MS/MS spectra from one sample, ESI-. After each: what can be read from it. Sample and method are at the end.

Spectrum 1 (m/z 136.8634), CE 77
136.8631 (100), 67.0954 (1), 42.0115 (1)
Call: Likely inorganic or metal-containing ion. A better scan would help confirm this. Estimated probability 0.75. RT 8.5 min.

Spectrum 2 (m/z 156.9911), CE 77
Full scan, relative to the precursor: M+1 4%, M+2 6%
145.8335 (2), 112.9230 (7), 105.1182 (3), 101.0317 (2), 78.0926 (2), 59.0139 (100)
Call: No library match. Formula: undetermined. Mass differences fit H3PO4 to 59.0139. RT 8.6 min.

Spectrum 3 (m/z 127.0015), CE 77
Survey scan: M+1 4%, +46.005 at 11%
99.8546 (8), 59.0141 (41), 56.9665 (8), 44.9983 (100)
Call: Likely salt cluster ion: C3H4O4Na-. Estimated probability 0.97. RT 8.6 min.

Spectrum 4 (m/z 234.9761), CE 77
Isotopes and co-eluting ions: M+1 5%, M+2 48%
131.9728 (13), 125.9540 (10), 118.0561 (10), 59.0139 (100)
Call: Likely inorganic or metal-containing ion. A better scan would help confirm this. Estimated probability 0.78. RT 8.6 min.

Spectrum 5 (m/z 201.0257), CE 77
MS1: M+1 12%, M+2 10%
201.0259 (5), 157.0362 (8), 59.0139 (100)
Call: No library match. Formula candidates: C5H13O4S2- 0.11. RT 8.6 min.

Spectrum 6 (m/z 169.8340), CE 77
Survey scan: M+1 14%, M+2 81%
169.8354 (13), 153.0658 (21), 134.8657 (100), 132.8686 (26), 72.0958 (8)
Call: Likely inorganic or metal-containing ion. Estimated probability 0.80. RT 8.6 min.

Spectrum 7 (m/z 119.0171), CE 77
119.0172 (100, C4H7O2S- (precursor)), 76.9701 (76, CHO2S-), 60.9753 (13, CHOS-), 59.9675 (9)
Call: Ion formula probably C4H7O2S-. Class: Sulfonyls. Estimated probability 0.51. The spectrum may be mixed. RT 8.6 min.

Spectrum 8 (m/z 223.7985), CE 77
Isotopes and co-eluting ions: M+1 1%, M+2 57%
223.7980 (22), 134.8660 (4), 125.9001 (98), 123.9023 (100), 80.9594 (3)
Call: Likely inorganic or metal-containing ion. A better scan would help confirm this. Estimated probability 0.78. RT 8.6 min.

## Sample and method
Sample origin: Escherichia coli
Mass spectrometer: Thermo Orbitrap Exploris 240
Strain: clinical isolate
Time: 4 h
Dose: 4x MIC
Material: bacterial cell pellet
Study: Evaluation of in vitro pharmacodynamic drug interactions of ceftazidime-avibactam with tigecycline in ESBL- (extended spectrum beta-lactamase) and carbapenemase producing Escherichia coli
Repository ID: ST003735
